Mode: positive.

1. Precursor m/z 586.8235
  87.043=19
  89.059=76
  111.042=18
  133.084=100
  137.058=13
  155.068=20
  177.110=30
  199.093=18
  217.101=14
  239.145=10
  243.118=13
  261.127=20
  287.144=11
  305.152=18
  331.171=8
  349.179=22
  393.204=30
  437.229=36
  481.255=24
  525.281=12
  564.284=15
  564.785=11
Small ions: 89.059 C4H9O2+, 87.043 C4H7O2+. No confident formula. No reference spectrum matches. It comes off at 4.4 min.

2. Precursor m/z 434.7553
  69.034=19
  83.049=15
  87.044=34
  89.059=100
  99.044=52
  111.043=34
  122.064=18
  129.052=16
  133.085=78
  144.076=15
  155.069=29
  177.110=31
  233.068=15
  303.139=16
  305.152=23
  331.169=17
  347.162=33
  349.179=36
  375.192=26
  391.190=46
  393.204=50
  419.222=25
Small ions: 89.059 C4H9O2+, 87.044 C4H7O2+, 69.034 C4H5O+. No confident formula. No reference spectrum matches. It comes off at 4.3 min.

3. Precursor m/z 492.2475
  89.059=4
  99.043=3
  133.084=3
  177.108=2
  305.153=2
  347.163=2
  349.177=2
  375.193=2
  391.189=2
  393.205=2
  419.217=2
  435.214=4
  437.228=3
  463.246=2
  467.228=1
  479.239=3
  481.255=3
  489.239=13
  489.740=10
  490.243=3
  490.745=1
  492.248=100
Small ions: 89.059 C4H9O2+. No confident formula. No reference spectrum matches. It comes off at 4.4 min.

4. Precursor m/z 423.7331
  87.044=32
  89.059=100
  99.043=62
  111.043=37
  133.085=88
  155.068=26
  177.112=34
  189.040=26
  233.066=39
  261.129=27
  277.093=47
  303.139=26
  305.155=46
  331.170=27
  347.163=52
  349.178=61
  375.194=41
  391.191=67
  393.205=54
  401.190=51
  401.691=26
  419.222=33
Small ions: 89.059 C4H9O2+, 87.044 C4H7O2+. No confident formula. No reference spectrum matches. It comes off at 4.3 min.

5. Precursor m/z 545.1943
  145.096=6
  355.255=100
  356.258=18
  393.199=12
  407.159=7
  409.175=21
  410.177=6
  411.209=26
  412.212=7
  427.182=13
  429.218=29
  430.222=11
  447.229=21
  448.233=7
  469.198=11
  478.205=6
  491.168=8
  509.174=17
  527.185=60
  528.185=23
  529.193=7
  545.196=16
Mass differences fit H2O to 527.185, 2 H2O to 509.174. No confident formula. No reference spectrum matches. It comes off at 5.1 min.

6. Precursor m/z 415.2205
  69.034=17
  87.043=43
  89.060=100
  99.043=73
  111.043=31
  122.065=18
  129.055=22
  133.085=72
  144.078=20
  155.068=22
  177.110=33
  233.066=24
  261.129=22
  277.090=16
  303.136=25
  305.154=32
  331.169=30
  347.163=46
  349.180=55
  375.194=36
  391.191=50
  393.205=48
Small ions: 89.060 C4H9O2+, 87.043 C4H7O2+. No confident formula. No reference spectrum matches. It comes off at 4.3 min.

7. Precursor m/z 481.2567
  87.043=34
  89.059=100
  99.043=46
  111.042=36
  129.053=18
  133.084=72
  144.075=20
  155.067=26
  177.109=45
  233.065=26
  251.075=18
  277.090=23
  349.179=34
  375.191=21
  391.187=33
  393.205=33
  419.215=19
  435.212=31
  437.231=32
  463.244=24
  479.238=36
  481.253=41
Small ions: 89.059 C4H9O2+. No confident formula. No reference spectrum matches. It comes off at 4.4 min.

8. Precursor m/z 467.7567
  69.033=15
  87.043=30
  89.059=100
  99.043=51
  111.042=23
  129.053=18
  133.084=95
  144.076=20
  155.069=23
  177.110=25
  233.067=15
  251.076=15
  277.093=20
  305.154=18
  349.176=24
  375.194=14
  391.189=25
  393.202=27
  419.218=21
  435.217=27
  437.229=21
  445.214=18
Small ions: 144.076 C5H10N3O2+, 87.043 C4H7O2+. No confident formula. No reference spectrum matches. It comes off at 4.4 min.

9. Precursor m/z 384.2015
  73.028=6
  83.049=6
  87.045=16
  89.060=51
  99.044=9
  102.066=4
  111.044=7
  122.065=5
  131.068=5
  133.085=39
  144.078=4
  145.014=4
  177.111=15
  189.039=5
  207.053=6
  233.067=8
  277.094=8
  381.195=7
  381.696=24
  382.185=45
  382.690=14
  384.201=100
Small ions: 145.014 C5H5O5+, 89.060 C4H9O2+, 87.045 C4H7O2+, 73.028 C3H5O2+. No confident formula. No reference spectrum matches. It comes off at 4.3 min.

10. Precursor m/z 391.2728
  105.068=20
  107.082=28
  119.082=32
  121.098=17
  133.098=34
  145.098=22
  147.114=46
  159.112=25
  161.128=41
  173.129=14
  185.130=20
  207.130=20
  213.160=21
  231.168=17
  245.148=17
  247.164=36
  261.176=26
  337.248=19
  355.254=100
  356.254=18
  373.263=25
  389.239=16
Mass differences fit H2O to 373.263, 2 H2O to 355.254. No confident formula. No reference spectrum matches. It comes off at 5.2 min.

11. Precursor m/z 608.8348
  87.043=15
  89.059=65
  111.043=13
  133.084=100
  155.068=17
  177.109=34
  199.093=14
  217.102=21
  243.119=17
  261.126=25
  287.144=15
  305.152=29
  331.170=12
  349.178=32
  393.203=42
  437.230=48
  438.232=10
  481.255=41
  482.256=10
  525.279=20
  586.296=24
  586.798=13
Small ions: 89.059 C4H9O2+, 87.043 C4H7O2+. No confident formula. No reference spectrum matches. It comes off at 4.4 min.

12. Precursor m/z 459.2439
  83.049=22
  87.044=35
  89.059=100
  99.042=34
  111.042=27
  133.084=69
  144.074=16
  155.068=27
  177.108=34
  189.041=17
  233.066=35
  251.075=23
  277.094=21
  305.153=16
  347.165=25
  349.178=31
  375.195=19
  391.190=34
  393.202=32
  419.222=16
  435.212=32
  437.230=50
Small ions: 89.059 C4H9O2+, 87.044 C4H7O2+. No confident formula. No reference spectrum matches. It comes off at 4.4 min.

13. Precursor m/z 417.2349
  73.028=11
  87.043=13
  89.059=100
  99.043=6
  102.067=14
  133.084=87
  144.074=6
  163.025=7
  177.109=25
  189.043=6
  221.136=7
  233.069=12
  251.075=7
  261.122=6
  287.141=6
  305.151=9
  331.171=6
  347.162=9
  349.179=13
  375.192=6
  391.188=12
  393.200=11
Small ions: 89.059 C4H9O2+, 87.043 C4H7O2+, 73.028 C3H5O2+. No confident formula. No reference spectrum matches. It comes off at 4.3 min.

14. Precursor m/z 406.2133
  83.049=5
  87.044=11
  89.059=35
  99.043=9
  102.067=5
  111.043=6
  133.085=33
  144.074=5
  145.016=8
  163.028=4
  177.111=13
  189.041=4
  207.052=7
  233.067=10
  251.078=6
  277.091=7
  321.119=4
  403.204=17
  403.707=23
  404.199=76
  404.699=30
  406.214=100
Small ions: 89.059 C4H9O2+, 87.044 C4H7O2+. No confident formula. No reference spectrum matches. It comes off at 4.3 min.

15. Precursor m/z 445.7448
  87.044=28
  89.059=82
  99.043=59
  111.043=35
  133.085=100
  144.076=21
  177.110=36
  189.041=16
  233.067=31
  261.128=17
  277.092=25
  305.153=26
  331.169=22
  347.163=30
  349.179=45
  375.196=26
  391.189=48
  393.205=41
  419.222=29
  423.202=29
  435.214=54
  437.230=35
Small ions: 89.059 C4H9O2+, 87.044 C4H7O2+. No confident formula. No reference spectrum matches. It comes off at 4.3 min.

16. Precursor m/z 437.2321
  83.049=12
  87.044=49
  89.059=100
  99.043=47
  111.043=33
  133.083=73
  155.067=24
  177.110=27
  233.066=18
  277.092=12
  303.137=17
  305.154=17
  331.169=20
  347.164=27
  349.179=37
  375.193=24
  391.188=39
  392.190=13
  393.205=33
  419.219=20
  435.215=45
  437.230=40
Small ions: 89.059 C4H9O2+, 87.044 C4H7O2+. No confident formula. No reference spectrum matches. It comes off at 4.3 min.

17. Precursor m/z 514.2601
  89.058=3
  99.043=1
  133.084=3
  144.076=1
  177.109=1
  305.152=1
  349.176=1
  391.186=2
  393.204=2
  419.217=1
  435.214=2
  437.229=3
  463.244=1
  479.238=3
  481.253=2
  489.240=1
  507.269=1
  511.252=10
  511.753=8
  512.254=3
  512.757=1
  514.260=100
Small ions: 144.076 C5H10N3O2+. No confident formula. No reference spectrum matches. It comes off at 4.4 min.

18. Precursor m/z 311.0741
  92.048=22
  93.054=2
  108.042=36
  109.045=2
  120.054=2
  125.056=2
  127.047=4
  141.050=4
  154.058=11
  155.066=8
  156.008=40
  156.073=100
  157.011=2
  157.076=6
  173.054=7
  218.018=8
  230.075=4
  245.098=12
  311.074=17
No confident formula. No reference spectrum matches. It comes off at 4.5 min.

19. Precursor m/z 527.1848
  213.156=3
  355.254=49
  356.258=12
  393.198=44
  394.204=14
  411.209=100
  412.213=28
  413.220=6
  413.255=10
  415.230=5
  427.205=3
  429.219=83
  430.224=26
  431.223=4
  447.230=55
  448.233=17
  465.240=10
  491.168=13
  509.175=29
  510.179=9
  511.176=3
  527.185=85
Mass differences fit H2O to 509.175, SO3 to 447.230. No confident formula. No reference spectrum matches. It comes off at 5.1 min.

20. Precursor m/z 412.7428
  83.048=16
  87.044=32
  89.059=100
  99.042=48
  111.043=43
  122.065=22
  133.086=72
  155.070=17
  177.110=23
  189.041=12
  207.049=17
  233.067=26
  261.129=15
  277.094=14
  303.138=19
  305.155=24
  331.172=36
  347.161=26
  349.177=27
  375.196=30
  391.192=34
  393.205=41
Small ions: 89.059 C4H9O2+, 87.044 C4H7O2+. No confident formula. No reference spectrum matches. It comes off at 4.3 min.

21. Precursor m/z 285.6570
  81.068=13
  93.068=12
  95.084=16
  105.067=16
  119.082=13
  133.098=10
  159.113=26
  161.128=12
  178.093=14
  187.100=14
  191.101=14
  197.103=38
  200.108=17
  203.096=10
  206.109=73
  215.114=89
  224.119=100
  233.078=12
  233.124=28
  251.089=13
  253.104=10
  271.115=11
No confident formula. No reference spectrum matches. It comes off at 5.3 min.

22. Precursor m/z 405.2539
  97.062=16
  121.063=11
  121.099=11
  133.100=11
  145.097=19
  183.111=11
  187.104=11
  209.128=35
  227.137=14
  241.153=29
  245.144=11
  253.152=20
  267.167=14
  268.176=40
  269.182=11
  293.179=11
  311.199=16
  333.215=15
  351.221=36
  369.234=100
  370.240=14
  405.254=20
Mass differences fit 2 H2O to 369.234, 3 H2O to 351.221. Small ions: 145.097 C6H13N2O2+. No confident formula. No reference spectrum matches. It comes off at 5.3 min.

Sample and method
Organism or sample type: Mus musculus
Acquired on: maXis
Study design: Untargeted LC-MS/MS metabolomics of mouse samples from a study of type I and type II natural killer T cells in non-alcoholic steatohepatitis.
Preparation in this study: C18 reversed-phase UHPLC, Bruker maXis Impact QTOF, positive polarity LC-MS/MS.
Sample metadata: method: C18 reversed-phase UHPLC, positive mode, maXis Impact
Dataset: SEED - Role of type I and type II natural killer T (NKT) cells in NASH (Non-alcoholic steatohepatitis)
Keywords: metabolomics, Non-alcoholic steatohepatitis
Repository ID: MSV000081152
